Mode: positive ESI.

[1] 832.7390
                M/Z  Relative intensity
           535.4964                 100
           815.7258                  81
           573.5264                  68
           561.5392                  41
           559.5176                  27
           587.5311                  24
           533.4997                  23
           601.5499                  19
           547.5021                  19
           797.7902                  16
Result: Ion formula probably C52H98NO6+. Observed at 1621 s.

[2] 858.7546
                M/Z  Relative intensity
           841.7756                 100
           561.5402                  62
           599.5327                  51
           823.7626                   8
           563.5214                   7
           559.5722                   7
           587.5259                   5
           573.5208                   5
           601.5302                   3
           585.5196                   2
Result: Ion formula probably C54H100NO6+. Observed at 1623 s.

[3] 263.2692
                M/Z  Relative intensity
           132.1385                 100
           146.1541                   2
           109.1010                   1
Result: Ion formula probably C14H35N2O2+. (p = 0.84). Observed at 1626 s.
Peak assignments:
  132.1385 C7H18NO+

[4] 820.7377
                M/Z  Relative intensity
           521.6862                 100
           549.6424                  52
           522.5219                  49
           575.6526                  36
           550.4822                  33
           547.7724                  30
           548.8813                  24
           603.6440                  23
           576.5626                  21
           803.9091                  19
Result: Ion formula probably C51H98NO6+. Observed at 1629 s.

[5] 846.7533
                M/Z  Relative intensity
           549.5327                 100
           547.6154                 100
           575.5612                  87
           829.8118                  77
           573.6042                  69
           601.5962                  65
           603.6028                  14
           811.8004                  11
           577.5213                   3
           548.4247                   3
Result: Ion formula probably C53H100NO6+. This scan alone may not settle the call. Observed at 1632 s.

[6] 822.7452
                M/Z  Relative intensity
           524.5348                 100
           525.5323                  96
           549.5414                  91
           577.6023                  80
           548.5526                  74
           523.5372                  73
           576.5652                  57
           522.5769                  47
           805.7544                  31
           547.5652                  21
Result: Ion formula probably C51H98NO6+. What was isolated is the M+2 isotope of that ion. Observed at 1634 s.

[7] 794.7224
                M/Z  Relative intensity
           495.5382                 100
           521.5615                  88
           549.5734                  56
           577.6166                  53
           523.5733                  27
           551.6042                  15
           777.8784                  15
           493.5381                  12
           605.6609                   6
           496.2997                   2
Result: Ion formula probably C49H96NO6+. This scan alone may not settle the call. Observed at 1636 s.

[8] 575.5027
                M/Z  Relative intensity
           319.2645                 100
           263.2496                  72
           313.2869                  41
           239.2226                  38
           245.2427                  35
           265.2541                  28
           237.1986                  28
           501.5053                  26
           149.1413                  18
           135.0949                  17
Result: Ion formula probably C37H67O4+. Observed at 1637 s.

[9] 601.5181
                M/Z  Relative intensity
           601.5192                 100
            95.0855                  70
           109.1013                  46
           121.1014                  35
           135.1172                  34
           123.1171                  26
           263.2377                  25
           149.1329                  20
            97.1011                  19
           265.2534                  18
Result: C39H69O4+; most likely C39H70O5 as [M+H-H2O]+. No structure assigned. (p = 0.85). Observed at 1639 s.
Peak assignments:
  95.0855 C7H11+
  97.1011 C7H13+
  109.1013 C8H13+
  121.1014 C9H13+
  123.1171 C9H15+
  135.1172 C10H15+
  149.1329 C11H17+
  263.2377 C18H31O+
  265.2534 C18H33O+
  601.5192 C39H69O4+ precursor

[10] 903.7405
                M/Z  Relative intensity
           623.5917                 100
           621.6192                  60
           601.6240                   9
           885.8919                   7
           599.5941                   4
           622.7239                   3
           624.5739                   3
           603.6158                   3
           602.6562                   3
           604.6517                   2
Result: Ion formula probably C57H100NaO6+. This scan alone may not settle the call. Observed at 1641 s.

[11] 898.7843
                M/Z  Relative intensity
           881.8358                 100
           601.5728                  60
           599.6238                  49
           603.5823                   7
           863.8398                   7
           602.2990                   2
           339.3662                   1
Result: Ion formula C57H104NO6+; adduct and structure open. This scan alone may not settle the call. Observed at 1642 s.

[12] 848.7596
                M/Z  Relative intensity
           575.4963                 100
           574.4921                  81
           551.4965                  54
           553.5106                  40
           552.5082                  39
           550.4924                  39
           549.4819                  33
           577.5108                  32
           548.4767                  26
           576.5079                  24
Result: Ion formula C53H100NO6+; adduct and structure open. What was isolated is the M+2 isotope of that ion. Observed at 1644 s.

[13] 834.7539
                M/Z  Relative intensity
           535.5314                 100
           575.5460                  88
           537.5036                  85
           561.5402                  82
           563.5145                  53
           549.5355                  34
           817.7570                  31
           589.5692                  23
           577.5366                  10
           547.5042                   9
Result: Ion formula probably C52H100NO6+. Observed at 1647 s.

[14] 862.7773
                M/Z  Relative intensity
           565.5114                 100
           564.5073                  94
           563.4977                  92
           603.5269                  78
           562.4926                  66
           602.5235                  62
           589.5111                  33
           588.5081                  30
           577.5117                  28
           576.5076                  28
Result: Ion formula probably C54H102NO6+. What was isolated is the M+2 isotope of that ion. Observed at 1651 s.

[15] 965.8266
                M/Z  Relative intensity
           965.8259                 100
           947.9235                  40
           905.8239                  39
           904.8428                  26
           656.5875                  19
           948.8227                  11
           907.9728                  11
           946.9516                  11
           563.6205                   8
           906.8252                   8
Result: Ion formula probably C61H109N2O6+. Another ion of the same compound would help confirm this. Observed at 1656 s.

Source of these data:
Organism or sample type: Homo sapiens
MS platform: LTQ Velos ETD
Clinical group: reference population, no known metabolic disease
Material: blood plasma
Method: LC-MS/MS lipidomics positive mode
Title: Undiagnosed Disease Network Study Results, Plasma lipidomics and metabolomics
